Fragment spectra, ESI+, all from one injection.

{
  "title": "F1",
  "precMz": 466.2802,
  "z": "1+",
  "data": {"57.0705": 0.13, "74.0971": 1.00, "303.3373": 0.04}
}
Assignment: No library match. Candidate ion formulas, none certain: C25H40NO7+, score 0.58. Fragments with one fitting formula: 74.0971 C4H12N+, 57.0705 C4H9+. Elutes at 459 s.

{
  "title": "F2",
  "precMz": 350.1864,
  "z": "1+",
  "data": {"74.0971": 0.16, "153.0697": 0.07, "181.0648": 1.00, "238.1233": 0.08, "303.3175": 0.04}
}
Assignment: Assigned ions: 181.0648 C13H9O+, 74.0971 C4H12N+. Ion formula probably C21H24N3O2+. (p = 0.68). Elutes at 459 s.

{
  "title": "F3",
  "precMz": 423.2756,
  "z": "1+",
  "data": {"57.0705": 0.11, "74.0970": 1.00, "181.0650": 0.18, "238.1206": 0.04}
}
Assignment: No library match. Candidate ion formulas, none certain: C25H35N4O2+, score 0.64. Top candidate: [M+H]+ of C25H34N4O2. If C25H35N4O2+: assigned ions: 181.0650 C13H9O+, 74.0970 C4H12N+. Elutes at 460 s.

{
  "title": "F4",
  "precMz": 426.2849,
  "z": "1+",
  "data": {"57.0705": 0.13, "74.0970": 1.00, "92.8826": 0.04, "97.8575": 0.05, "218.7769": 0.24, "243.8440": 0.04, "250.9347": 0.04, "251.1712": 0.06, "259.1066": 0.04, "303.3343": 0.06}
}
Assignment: Ion formula probably C23H40NO6+. A better scan would help confirm this. (p = 0.89). Elutes at 461 s.

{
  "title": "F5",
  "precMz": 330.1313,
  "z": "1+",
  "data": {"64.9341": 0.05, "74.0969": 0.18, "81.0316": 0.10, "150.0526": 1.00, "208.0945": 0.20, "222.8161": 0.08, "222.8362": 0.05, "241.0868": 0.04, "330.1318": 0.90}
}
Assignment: Fragment formulas: 208.0945 C9H15NNaO3+, 150.0526 C6H9NNaO2+. Ion formula probably C16H21NNaO5+. (p = 0.68). Elutes at 464 s.

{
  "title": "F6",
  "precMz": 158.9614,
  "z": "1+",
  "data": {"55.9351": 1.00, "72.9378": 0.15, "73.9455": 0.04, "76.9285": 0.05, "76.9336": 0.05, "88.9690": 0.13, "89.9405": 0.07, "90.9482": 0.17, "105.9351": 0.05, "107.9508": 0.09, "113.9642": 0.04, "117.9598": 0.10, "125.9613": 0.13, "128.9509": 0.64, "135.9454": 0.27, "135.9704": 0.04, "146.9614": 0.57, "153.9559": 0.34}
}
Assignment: Reads as inorganic or metal-containing ion. (p = 0.80). Elutes at 464 s.

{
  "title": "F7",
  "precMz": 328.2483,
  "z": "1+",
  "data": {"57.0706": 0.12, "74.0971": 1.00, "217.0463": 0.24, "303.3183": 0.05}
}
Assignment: Main product ions: 74.0971 C4H12N+, 57.0706 C4H9+. Ion formula probably C18H34NO4+. (p = 0.87). Elutes at 464 s.

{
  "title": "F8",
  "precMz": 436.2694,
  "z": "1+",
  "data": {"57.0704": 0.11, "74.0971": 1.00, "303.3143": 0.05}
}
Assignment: Ion formula probably C24H38NO6+. A better scan would help confirm this. (p = 0.80). Elutes at 465 s.

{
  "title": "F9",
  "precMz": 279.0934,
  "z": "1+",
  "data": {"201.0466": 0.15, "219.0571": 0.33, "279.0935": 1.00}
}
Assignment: C18H15OP, seen as [M+H]+; assigned to Triphenylphosphine oxide, O=P(c1ccccc1)(c1ccccc1)c1ccccc1. Elutes at 466 s.

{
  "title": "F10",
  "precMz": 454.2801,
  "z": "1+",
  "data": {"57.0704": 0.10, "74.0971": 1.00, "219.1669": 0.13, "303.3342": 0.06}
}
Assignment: Ion formula probably C24H40NO7+. Another ion of the same compound would help confirm this. (p = 0.72). Elutes at 467 s.

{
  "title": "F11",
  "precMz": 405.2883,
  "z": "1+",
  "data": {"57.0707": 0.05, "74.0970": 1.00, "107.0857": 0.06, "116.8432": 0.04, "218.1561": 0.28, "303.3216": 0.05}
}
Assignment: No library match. Formula: undetermined. Fragments with one fitting formula: 107.0857 C8H11+, 74.0970 C4H12N+. Elutes at 469 s.

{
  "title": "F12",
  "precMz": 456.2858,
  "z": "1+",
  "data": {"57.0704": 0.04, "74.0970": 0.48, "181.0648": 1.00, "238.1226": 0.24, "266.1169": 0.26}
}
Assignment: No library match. Candidate ion formulas, none certain: C26H38N3O4+, score 0.78. Top candidate: [M+H]+ of C26H37N3O4. Fragments with one fitting formula: 74.0970 C4H12N+. Elutes at 470 s.

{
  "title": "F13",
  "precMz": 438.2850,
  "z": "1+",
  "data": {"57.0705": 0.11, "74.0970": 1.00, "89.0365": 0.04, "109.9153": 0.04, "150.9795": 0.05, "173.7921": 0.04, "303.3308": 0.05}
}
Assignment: Ion formula probably C24H40NO6+. A better scan would help confirm this. (p = 0.70). Elutes at 471 s.

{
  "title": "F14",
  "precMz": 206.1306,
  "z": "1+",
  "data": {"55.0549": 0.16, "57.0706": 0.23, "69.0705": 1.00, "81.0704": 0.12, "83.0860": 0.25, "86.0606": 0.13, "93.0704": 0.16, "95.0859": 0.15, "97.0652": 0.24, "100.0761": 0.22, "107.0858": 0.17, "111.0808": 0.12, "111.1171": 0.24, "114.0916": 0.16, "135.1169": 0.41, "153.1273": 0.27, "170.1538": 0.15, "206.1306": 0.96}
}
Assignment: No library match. Formula: undetermined. Neutral losses: HCl to 170.1538. Fragments with one fitting formula: 153.1273 C10H17O+, 135.1169 C10H15+, 111.1171 C8H15+, 83.0860 C6H11+, 69.0705 C5H9+. Elutes at 473 s.

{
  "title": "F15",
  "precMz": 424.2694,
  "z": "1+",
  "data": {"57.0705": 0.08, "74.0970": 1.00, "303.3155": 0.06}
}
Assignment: Ion formula probably C23H38NO6+. A better scan would help confirm this. (p = 0.87). Elutes at 473 s.

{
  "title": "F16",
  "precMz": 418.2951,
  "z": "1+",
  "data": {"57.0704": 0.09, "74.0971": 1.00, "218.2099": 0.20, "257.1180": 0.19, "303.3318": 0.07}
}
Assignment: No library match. Formula: undetermined. Fragments with one fitting formula: 74.0971 C4H12N+, 57.0704 C4H9+. Elutes at 473 s.

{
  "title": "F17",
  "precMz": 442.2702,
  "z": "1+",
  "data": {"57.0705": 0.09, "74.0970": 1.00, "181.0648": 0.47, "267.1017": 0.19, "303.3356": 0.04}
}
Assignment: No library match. Candidate ion formulas, none certain: C25H36N3O4+, score 0.86. Top candidate: [M+H]+ of C25H35N3O4. If C25H36N3O4+: assigned ions: 267.1017 C17H15O3+, 181.0648 C13H9O+, 74.0970 C4H12N+. Elutes at 476 s.

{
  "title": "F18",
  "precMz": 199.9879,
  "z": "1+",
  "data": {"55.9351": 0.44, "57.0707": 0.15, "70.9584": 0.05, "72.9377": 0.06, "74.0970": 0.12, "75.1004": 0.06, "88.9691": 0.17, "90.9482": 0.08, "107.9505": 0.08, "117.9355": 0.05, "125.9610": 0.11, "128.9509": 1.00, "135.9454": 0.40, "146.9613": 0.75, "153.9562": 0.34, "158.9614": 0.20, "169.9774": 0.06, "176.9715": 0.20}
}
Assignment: Reads as inorganic or metal-containing ion. (p = 0.80). Elutes at 477 s.

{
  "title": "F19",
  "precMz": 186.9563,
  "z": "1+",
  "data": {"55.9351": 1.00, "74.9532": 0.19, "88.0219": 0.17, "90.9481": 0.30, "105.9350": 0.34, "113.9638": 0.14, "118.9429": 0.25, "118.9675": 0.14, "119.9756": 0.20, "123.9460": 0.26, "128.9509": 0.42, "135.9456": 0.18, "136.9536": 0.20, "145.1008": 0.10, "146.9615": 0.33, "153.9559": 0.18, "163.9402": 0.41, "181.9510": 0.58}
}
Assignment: Reads as inorganic or metal-containing ion. (p = 0.80). Elutes at 479 s.

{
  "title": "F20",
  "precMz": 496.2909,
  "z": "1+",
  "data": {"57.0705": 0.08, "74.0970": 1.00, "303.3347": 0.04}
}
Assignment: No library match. Candidate ion formulas, none certain: C26H42NO8+, score 0.50. Fragments with one fitting formula: 74.0970 C4H12N+, 57.0705 C4H9+. Elutes at 483 s.

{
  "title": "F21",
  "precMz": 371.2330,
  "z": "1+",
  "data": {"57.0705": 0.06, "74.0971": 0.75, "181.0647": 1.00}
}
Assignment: Fragments: 181.0647 C13H9O+, 74.0971 C4H12N+, 57.0705 C4H9+. Ion formula probably C22H31N2O3+. (p = 0.76). Elutes at 484 s.

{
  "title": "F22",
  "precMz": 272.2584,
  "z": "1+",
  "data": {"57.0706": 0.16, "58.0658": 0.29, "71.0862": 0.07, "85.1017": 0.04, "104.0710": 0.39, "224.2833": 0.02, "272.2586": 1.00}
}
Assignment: [M+H]+ of C16H33NO2; probably 2-(Dodecyldimethylammonio)acetate, CCCCCCCCCCCC[N+](C)(C)CC(=O)[O-] or a near isomer. Likely class: Carboxylic acids and derivatives. (p = 0.82). Elutes at 485 s.
Possible structures for C16H33NO2 [M+H]+ (probability): 2-(Dodecyldimethylammonio)acetate, CCCCCCCCCCCC[N+](C)(C)CC(=O)[O-]: 82% | not listed: 18%

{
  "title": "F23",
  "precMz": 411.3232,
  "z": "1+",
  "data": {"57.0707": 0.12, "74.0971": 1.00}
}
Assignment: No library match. Formula: undetermined. Fragments with one fitting formula: 74.0971 C4H12N+. Elutes at 489 s.

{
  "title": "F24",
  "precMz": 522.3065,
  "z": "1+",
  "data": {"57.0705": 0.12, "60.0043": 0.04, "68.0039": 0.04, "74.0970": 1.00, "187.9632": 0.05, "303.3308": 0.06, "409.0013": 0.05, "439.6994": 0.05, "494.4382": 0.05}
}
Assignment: The ion is C28H44NO8+. A better scan would help confirm this. (p = 0.90). Elutes at 490 s.
Possible structures for C28H43NO8 [M+H]+ (probability): CCC(C)NC(Cc1ccc(OC(=O)C(C)(C)C)c(OC(=O)C(C)(C)C)c1)(OC(=O)C(C)(C)C)C(=O)O: 15% | CCC(C)NC(Cc1ccc(OC(=O)C(C)(C)C)c(OC(=O)C(C)(C)C)c1)(OC(=O)C(C)CC)C(=O)O: 4% | CCC(C)NC(Cc1ccc(OC(=O)C(C)(C)C)c(OC(=O)C(C)(C)C)c1)(OC(=O)CC(C)C)C(=O)O: 3% | not listed: 78%

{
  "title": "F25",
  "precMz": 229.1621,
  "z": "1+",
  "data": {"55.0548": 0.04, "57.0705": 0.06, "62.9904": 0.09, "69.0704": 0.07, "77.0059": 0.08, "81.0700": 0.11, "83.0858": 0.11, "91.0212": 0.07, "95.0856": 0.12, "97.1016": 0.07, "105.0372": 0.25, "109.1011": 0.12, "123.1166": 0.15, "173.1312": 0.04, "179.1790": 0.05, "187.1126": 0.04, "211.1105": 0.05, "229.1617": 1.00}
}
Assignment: Ion formula probably C13H25OS+. (p = 0.56). Elutes at 493 s.

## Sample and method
Source given for the study: environmental samples
Acquired on: Q Exactive
Study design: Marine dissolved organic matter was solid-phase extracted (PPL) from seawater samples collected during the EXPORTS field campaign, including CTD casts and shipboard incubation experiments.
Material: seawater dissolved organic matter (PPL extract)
Method: LC-MS/MS positive mode, Q Exactive
Setting: shipboard incubation experiment
Data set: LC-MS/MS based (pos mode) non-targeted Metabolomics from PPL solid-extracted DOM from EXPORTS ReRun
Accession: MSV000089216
